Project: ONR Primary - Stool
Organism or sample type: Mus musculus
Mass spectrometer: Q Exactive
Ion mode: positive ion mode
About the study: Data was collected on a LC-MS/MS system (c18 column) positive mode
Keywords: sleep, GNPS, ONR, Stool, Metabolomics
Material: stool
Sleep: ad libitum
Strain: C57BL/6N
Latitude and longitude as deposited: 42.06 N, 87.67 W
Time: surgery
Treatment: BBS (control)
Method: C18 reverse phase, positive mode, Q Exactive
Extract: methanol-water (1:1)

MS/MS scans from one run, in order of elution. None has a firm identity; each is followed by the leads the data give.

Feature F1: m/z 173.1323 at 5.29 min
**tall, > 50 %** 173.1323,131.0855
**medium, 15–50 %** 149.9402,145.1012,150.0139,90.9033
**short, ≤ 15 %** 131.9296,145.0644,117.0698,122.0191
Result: Ion formula C13H17+; adduct and structure open.

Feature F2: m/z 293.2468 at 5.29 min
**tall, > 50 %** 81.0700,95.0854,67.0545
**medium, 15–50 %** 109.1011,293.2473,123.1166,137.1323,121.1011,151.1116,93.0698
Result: A weak lead: FA 18:3 methyl ester, C19H32O2, [M+H]+.
Peaks:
m/z 293.2473 C19H33O2+ (precursor)
m/z 151.1116 C10H15O+
m/z 137.1323 C10H17+
m/z 123.1166 C9H15+
m/z 121.1011 C9H13+
m/z 109.1011 C8H13+
m/z 95.0854 C7H11+
m/z 93.0698 C7H9+
m/z 81.0700 C6H9+
m/z 67.0545 C5H7+

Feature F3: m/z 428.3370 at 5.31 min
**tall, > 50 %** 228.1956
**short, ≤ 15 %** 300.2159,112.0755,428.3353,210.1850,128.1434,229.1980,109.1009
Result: Tentative composition C24H46NO5+. This scan alone may not settle the call.
Peaks:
m/z 428.3353 C24H46NO5+ (precursor)
m/z 300.2159 C16H30NO4+
m/z 228.1956 C13H26NO2+
m/z 210.1850 C13H24NO+
m/z 128.1434 C8H18N+
m/z 112.0755 C6H10NO+
m/z 109.1009 C8H13+

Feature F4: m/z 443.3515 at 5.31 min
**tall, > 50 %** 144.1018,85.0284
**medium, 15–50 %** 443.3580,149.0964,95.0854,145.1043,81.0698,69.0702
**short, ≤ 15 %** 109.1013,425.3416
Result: Ion formula C29H47O3+; adduct and structure open.
Peaks:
m/z 425.3416 C29H45O2+ (H2O lost)
m/z 149.0964 C10H13O+
m/z 109.1013 C8H13+
m/z 95.0854 C7H11+
m/z 85.0284 C4H5O2+
m/z 81.0698 C6H9+
m/z 69.0702 C5H9+

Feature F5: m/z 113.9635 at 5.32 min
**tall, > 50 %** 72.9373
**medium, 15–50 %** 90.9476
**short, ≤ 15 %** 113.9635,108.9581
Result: Probably not a sample metabolite as such: iron adduct ion, FeC2H4NO+.

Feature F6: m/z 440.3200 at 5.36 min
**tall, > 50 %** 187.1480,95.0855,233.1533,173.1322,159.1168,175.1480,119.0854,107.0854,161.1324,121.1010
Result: Candidate ion formulas, none certain: C21H46NO8+ (score 0.62, explains 100%); C25H46NO3S+ (score 0.38, explains 100%). If C21H46NO8+: fragment formulas: 233.1533 C15H21O2+, 187.1480 C14H19+, 175.1480 C13H19+, 173.1322 C13H17+, 161.1324 C12H17+, 159.1168 C12H15+, 121.1010 C9H13+, 119.0854 C9H11+, 107.0854 C8H11+, 95.0855 C7H11+.

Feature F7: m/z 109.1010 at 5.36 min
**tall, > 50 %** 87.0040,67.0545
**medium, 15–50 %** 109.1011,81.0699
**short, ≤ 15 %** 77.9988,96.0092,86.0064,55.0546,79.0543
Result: Ion formula C8H13+; adduct and structure open. This scan alone may not settle the call.

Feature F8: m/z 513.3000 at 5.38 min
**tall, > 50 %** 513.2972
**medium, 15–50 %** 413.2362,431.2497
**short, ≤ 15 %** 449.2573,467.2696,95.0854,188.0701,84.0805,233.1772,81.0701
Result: Fragments with one fitting formula: 95.0854 C7H11+, 84.0805 C5H10N+, 81.0701 C6H9+.

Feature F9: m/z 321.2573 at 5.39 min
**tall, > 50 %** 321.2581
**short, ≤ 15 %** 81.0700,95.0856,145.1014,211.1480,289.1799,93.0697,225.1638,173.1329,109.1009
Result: Tentative composition C24H33+.
Peaks:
m/z 321.2581 C24H33+ (precursor)
m/z 225.1638 C17H21+ (C7H12 lost)
m/z 211.1480 C16H19+
m/z 173.1329 C13H17+
m/z 145.1014 C11H13+
m/z 109.1009 C8H13+
m/z 95.0856 C7H11+
m/z 93.0697 C7H9+
m/z 81.0700 C6H9+

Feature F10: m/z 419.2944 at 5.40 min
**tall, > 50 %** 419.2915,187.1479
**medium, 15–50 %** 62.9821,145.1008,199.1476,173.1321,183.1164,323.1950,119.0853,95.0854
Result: Fragments with one fitting formula: 173.1321 C13H17+, 145.1008 C11H13+, 119.0853 C9H11+, 95.0854 C7H11+.

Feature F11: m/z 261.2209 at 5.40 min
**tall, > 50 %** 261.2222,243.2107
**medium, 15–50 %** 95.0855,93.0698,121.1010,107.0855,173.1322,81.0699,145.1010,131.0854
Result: A weak lead: FA 18:3, C18H30O2, [M+H-H2O]+.
Peaks:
m/z 261.2222 C18H29O+ (precursor)
m/z 243.2107 C18H27+ (H2O lost)
m/z 173.1322 C13H17+ (C5H12O lost)
m/z 145.1010 C11H13+
m/z 131.0854 C10H11+
m/z 121.1010 C9H13+
m/z 107.0855 C8H11+
m/z 95.0855 C7H11+
m/z 93.0698 C7H9+
m/z 81.0699 C6H9+

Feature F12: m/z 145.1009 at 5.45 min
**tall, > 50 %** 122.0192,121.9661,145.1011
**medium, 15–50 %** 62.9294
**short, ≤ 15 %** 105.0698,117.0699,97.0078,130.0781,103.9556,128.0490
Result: Tentative composition C11H13+. Possibly formed in the source. Much of the strong signal is not assigned to this ion.

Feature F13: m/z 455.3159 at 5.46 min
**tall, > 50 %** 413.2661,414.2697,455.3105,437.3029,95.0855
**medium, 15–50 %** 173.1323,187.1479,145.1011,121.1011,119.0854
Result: Fragments with one fitting formula: 173.1323 C13H17+, 145.1011 C11H13+, 121.1011 C9H13+, 119.0854 C9H11+, 95.0855 C7H11+.

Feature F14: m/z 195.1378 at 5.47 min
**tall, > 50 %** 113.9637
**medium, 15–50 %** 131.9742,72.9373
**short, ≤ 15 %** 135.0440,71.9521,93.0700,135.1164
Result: C12H19O2+; most likely C12H18O2 as [M+H]+. No structure assigned. Much of the strong signal is not assigned to this ion.

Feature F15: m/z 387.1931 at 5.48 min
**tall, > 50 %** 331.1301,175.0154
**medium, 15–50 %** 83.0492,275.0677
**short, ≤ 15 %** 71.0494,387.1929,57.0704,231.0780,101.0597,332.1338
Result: Tentative composition C21H27N2O5+.
Peaks:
m/z 387.1929 C21H27N2O5+ (precursor)
m/z 331.1301 C17H19N2O5+ (C4H8 lost)
m/z 101.0597 C5H9O2+
m/z 83.0492 C5H7O+
m/z 71.0494 C4H7O+
m/z 57.0704 C4H9+

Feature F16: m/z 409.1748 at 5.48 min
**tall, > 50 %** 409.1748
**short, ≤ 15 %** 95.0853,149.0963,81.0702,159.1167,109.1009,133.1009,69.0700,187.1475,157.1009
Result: Tentative composition C21H26N2NaO5+. This ion alone may not settle the call.
Peaks:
m/z 409.1748 C21H26N2NaO5+ (precursor)
m/z 187.1475 C14H19+
m/z 159.1167 C12H15+
m/z 157.1009 C12H13+
m/z 149.0963 C10H13O+
m/z 133.1009 C10H13+
m/z 109.1009 C8H13+
m/z 95.0853 C7H11+
m/z 81.0702 C6H9+
m/z 69.0700 C5H9+

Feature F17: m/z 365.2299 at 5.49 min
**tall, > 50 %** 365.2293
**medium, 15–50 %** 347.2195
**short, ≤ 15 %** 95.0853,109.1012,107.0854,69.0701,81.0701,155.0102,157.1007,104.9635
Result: C19H34NaO5+; most likely C19H34O5 as [M+Na]+. No structure assigned.
Peaks:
m/z 365.2293 C19H34NaO5+ (precursor)
m/z 347.2195 C19H32NaO4+ (H2O lost)
m/z 157.1007 C12H13+
m/z 109.1012 C8H13+
m/z 107.0854 C8H11+
m/z 95.0853 C7H11+
m/z 81.0701 C6H9+
m/z 69.0701 C5H9+

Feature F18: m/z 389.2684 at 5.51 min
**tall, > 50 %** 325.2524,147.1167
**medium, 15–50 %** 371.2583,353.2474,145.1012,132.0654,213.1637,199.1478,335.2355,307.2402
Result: C24H37O4+; most likely C24H36O4 as [M+H]+. No structure assigned. Likely class: Steroids and steroid derivatives.
Chance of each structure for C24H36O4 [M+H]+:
3,12-Diketocholanic acid, CC(CCC(=O)O)C1CCC2C3CCC4CC(=O)CCC4(C)C3CC(=O)C12C 0.48
7,12-Dioxo-5beta-cholan-24-oic acid, CC(CCC(=O)O)C1CCC2C3C(=O)CC4CCCCC4(C)C3CC(=O)C12C 0.04
CC(CCC(=O)O)C1CCC2C3CCC4CCCC(=O)C4(C)C3CC(=O)C12C 0.04
3,7-Diketocholanic acid, CC(CCC(=O)O)C1CCC2C3C(=O)CC4CC(=O)CCC4(C)C3CCC12C 0.03
something else 0.41
Peaks:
m/z 371.2583 C24H35O3+ (H2O lost)
m/z 353.2474 C24H33O2+ (2 H2O lost)
m/z 335.2355 C24H31O+ (3 H2O lost)
m/z 325.2524 C23H33O+ (CH2O2 + H2O lost)
m/z 213.1637 C16H21+
m/z 199.1478 C15H19+
m/z 147.1167 C11H15+
m/z 145.1012 C11H13+

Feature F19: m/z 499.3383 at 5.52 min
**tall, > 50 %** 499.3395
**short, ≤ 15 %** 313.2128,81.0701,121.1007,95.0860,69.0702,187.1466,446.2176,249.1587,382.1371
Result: C29H48NaO5+; most likely C29H48O5 as [M+Na]+. No structure assigned. Likely class: Steroids and steroid derivatives. This scan alone may not settle the call.
Chance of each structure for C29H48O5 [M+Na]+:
CCC1(O)C2C(CC3C4CCC5CC(O)CCC5(C)C4C(O)CC32C)OC12CC(C)C(C)(C)O2 0.10
CCC1(CC)CCC2(OC3CC4C5CCC6CC(O)CCC6(C)C5C(O)CC4(C)C3C2(C)O)O1 0.06
CC12CCC(O)CC1CCC1C3CC4OC5(CC(C)(C)C(C)(C)O5)C(C)(O)C4C3(C)CC(O)C12 0.03
something else 0.81
Peaks:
m/z 499.3395 C29H48NaO5+ (precursor)
m/z 313.2128 C19H30NaO2+
m/z 121.1007 C9H13+
m/z 95.0860 C7H11+
m/z 81.0701 C6H9+
m/z 69.0702 C5H9+

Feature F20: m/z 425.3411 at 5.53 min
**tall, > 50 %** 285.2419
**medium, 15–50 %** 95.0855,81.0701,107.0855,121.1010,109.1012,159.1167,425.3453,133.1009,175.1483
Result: Ion formula C29H45O2+; adduct and structure open.
Peaks:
m/z 425.3453 C29H45O2+ (precursor)
m/z 175.1483 C13H19+
m/z 159.1167 C12H15+
m/z 133.1009 C10H13+
m/z 121.1010 C9H13+
m/z 109.1012 C8H13+
m/z 107.0855 C8H11+
m/z 95.0855 C7H11+
m/z 81.0701 C6H9+

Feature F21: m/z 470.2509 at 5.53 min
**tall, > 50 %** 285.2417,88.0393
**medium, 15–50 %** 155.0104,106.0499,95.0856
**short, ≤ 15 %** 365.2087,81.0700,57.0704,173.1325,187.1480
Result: Likely the lipid LPS 14:0 (C20H40NO9P, [M+H]+).
Peaks:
m/z 365.2087 C17H34O6P+
m/z 285.2417 C17H33O3+
m/z 187.1480 C14H19+
m/z 173.1325 C13H17+
m/z 155.0104 C3H8O5P+
m/z 106.0499 C3H8NO3+
m/z 95.0856 C7H11+
m/z 88.0393 C3H6NO2+
m/z 81.0700 C6H9+
m/z 57.0704 C4H9+

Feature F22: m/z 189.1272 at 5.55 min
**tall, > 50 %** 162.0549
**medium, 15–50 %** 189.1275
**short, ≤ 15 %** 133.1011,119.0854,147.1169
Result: Ion formula C13H17O+; adduct and structure open. Much of the strong signal is not assigned to this ion.

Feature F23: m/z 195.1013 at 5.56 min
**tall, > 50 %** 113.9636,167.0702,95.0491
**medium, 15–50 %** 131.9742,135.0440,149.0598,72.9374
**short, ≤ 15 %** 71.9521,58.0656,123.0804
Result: C11H15O3+; most likely C11H14O3 as [M+H]+. No structure assigned. Likely class: Benzene and substituted derivatives.
Chance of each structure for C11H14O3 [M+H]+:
Ethyl 4-ethoxybenzoate, CCOC(=O)c1ccc(OCC)cc1 0.44
something else 0.56
Peaks:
m/z 167.0702 C9H11O3+ (C2H4 lost)
m/z 149.0598 C9H9O2+ (C2H6O lost)
m/z 135.0440 C8H7O2+ (C3H8O lost)
m/z 123.0804 C8H11O+ (C3H4O2 lost)
m/z 95.0491 C6H7O+

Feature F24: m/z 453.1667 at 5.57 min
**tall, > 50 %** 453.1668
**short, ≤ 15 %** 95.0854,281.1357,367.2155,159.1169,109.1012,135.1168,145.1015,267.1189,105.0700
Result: Tentative composition C24H30KO6+. This scan alone may not settle the call.
Peaks:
m/z 453.1668 C24H30KO6+ (precursor)
m/z 159.1169 C12H15+
m/z 145.1015 C11H13+
m/z 135.1168 C10H15+
m/z 109.1012 C8H13+
m/z 105.0700 C8H9+
m/z 95.0854 C7H11+

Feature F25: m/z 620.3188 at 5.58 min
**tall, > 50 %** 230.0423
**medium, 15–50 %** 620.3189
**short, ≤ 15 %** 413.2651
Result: Tentative composition C29H51NO11P+. This ion alone may not settle the call.
Peaks:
m/z 620.3189 C29H51NO11P+ (precursor)
m/z 413.2651 C19H42O7P+
m/z 230.0423 C5H13NO7P+

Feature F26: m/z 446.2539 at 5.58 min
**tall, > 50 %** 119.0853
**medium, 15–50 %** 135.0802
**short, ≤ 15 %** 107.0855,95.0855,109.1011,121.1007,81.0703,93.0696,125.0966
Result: C25H36NO6+; most likely C25H32O6 as [M+NH4]+. No structure assigned.
Chance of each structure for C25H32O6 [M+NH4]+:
Cc1ccc(C2OC(C(O)CO)C3OC(c4ccc(C)c(C)c4)OC(C)C3O2)cc1C 0.13
Cc1ccc(C2OC3COC(c4ccc(C(C)C)cc4)OC3C(C(O)CO)O2)cc1C 0.09
Cc1ccc(C2OCC3OC(c4ccc(C(C)C)cc4)OC(C(O)CO)C3O2)cc1C 0.05
something else 0.73
Peaks:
m/z 135.0802 C9H11O+
m/z 125.0966 C8H13O+
m/z 121.1007 C9H13+
m/z 119.0853 C9H11+
m/z 109.1011 C8H13+
m/z 107.0855 C8H11+
m/z 95.0855 C7H11+
m/z 93.0696 C7H9+
m/z 81.0703 C6H9+

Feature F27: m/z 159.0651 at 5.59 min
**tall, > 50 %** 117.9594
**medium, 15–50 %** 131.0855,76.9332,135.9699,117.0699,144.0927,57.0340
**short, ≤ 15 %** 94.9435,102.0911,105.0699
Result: Likely inorganic or metal-containing ion. This scan alone may not settle the call.

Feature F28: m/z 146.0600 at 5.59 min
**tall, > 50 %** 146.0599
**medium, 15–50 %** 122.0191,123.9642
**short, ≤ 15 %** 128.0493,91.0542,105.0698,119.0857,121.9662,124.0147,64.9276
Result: Ion formula C9H8NO+; adduct and structure open.

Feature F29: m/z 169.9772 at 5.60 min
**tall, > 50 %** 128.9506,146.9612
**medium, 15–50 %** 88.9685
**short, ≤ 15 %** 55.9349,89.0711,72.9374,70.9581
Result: Likely inorganic or metal-containing ion.

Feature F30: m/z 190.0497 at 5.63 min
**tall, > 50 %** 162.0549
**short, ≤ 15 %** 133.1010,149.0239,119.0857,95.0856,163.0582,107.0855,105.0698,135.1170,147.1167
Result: [M+H]+ of C10H7NO3; best candidate, uncertain: Kynurenic acid, O=C(O)c1cc(=O)c2ccccc2[nH]1.
Chance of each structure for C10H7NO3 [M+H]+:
Kynurenic acid, O=C(O)c1cc(=O)c2ccccc2[nH]1 0.55
something else 0.45
Peaks:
m/z 162.0549 C9H8NO2+ (CO lost)
m/z 149.0239 C8H5O3+ (C2H3N lost)

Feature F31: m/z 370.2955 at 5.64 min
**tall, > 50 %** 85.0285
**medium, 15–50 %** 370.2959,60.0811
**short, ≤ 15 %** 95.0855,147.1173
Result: C21H40NO4+; most likely C21H40NO4 as [M]+. No structure assigned. Likely class: Fatty Acyls.
Peaks:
m/z 370.2959 C21H40NO4+ (precursor)
m/z 147.1173 C11H15+
m/z 95.0855 C7H11+
m/z 85.0285 C4H5O2+
m/z 60.0811 C3H10N+

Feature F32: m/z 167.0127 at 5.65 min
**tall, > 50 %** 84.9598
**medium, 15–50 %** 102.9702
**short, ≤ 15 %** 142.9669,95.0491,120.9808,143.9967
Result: Likely inorganic or metal-containing ion.

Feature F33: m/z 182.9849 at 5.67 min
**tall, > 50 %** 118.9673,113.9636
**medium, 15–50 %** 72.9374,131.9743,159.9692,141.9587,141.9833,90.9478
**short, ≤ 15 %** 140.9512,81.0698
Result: Likely inorganic or metal-containing ion.

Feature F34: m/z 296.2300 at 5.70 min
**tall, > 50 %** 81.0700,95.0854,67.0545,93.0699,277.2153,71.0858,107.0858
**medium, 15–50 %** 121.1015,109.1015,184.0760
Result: Fragments with one fitting formula: 95.0854 C7H11+, 93.0699 C7H9+, 81.0700 C6H9+, 71.0858 C5H11+, 67.0545 C5H7+.
